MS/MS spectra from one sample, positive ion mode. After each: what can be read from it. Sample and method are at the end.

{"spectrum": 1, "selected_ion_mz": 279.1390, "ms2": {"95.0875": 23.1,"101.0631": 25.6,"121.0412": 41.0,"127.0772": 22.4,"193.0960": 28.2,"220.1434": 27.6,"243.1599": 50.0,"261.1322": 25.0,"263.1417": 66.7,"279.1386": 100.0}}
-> Fragments with one fitting formula: 127.0772 C7H11O2+, 95.0875 C7H11+. Retention time: 2.9 min.

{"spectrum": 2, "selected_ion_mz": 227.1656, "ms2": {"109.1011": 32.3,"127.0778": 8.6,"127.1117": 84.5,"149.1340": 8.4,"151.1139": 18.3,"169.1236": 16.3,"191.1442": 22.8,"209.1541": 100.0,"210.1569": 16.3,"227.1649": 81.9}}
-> Likely formula C13H22O3 ([M+H]+, ion C13H23O3+). Retention time: 2.9 min.
Peak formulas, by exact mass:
109.1011 = C8H13+
127.1117 = C8H15O+
149.1340 = C11H17+
169.1236 = C10H17O2+
191.1442 = C13H19O+
209.1541 = C13H21O2+
227.1649 = precursor
Possible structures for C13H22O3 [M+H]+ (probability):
6,6-dimethyl-2,5,10-undecanetrione, CC(=O)CCCC(C)(C)C(=O)CCC(C)=O: 19%
none of these: 81%

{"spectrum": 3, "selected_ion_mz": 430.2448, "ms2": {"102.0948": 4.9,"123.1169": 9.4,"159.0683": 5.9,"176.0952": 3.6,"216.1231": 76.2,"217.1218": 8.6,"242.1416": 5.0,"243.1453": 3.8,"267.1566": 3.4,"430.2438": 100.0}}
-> Likely COC(=O)CCC(=O)OCCN1C(C)(C)CC(OC(=O)CCC(=O)OC)CC1(C)C (C21H35NO8, [M+H]+). Retention time: 3.0 min.
Peak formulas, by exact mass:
123.1169 = C9H15+
216.1231 = C10H18NO4+
217.1218 = C14H17O2+
242.1416 = C12H20NO4+
267.1566 = C15H23O4+
430.2438 = precursor
Possible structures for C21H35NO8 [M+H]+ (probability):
COC(=O)CCC(=O)OCCN1C(C)(C)CC(OC(=O)CCC(=O)OC)CC1(C)C: 74%
none of these: 26%

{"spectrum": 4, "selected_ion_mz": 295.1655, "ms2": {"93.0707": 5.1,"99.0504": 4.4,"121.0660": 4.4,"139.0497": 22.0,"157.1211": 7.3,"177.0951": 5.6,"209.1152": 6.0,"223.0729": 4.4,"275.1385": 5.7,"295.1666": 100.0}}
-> The ion is C15H23N2O4+. This scan alone may not settle the call. Retention time: 2.9 min.

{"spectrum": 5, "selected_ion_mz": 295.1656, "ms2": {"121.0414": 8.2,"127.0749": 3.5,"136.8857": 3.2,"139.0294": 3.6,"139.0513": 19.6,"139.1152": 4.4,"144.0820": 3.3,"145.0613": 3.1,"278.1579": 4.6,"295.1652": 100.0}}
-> Likely formula C15H22N2O4 ([M+H]+, ion C15H23N2O4+). This scan alone may not settle the call. Retention time: 3.0 min.
Peak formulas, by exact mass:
121.0414 = C6H5N2O+
127.0749 = C7H11O2+
139.0513 = C6H7N2O2+
144.0820 = C10H10N+
145.0613 = C5H9N2O3+
295.1652 = precursor

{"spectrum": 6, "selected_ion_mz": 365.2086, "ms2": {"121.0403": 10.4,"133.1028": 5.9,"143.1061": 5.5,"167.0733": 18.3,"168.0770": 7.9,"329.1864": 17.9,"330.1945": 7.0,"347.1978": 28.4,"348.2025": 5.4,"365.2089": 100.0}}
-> Precursor loses H2O to 347.1978, 2 H2O to 329.1864. Formula candidates: C19H29N2O5+ (score 0.20, explains 76%). Retention time: 2.8 min.

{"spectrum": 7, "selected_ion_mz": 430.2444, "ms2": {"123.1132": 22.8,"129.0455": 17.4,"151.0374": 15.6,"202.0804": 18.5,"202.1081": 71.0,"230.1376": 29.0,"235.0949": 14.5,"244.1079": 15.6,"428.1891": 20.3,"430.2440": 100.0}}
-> Tentative composition C21H36NO8+. This scan alone may not settle the call. Retention time: 2.9 min.

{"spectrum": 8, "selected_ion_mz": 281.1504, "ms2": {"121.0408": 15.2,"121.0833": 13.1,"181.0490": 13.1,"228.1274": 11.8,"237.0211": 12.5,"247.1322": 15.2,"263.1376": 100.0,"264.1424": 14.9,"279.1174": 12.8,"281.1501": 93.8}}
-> Formula candidates: C14H21N2O4+ (score 0.63, explains 50%). Top candidate: [M+H]+ of C14H20N2O4. If C14H21N2O4+: fragment formulas: 263.1376 C14H19N2O3+, 181.0490 C9H9O4+, 121.0408 C6H5N2O+. Retention time: 2.9 min.

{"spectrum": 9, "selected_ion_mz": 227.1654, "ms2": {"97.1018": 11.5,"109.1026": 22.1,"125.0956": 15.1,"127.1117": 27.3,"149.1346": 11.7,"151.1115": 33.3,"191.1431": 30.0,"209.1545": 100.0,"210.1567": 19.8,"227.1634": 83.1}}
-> Likely formula C13H22O3 ([M+H]+, ion C13H23O3+). Retention time: 3.0 min.
Peak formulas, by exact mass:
97.1018 = C7H13+
109.1026 = C8H13+
125.0956 = C8H13O+
127.1117 = C8H15O+
151.1115 = C10H15O+
191.1431 = C13H19O+
209.1545 = C13H21O2+
227.1634 = precursor

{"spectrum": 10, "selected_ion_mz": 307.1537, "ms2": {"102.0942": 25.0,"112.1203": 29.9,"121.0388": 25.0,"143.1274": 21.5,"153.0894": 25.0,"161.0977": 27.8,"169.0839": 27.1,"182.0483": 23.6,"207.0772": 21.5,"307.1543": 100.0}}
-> Tentative composition C15H24NaO5+. Another ion of the same compound would help confirm this. Retention time: 2.9 min.

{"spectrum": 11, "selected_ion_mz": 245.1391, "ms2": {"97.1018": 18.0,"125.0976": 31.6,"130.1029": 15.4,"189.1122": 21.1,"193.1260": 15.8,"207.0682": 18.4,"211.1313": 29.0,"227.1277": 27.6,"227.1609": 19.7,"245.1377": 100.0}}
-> The ion is C12H21O5+. This scan alone may not settle the call. Retention time: 2.9 min.

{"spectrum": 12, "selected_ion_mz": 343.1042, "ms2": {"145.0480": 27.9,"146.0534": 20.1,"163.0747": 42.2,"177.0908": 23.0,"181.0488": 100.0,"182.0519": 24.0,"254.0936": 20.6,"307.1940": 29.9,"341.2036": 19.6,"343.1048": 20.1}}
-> Tentative composition C15H19O9+. This scan alone may not settle the call. Some main peaks are unassigned, so the spectrum may be mixed. Retention time: 3.0 min.

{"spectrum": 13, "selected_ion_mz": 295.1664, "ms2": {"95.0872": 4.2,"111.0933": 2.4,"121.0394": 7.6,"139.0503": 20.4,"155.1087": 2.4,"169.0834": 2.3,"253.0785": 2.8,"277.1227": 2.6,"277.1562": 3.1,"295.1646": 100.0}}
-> Tentative composition C15H23N2O4+. This scan alone may not settle the call. Retention time: 3.0 min.
Peak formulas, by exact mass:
95.0872 = C7H11+
111.0933 = C6H11N2+
121.0394 = C6H5N2O+
139.0503 = C6H7N2O2+
277.1562 = C15H21N2O3+
295.1646 = precursor

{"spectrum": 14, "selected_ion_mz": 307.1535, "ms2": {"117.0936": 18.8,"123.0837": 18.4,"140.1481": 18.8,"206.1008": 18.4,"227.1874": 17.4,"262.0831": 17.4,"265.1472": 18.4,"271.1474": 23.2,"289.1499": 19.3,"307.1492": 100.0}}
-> Tentative composition C15H24NaO5+. This spectrum alone may not be enough to confirm it. Some main peaks are unassigned, so the spectrum may be mixed. Retention time: 2.9 min.

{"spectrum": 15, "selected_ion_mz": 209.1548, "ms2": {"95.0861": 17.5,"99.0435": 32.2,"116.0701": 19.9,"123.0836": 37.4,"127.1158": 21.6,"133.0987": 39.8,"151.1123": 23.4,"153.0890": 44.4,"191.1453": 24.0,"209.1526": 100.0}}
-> Precursor loses H2O to 191.1453. Fragments with one fitting formula: 95.0861 C7H11+. Retention time: 3.0 min.

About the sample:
Organism: Homo sapiens
Instrument: maXis
Sample metadata: material: skin swab, chest; time: Week 11; clinical group: healthy; method: reverse phase C18, positive ESI, Maxis Impact II
Study: Lululemon clothes study
Tags: clothes, beauty
MassIVE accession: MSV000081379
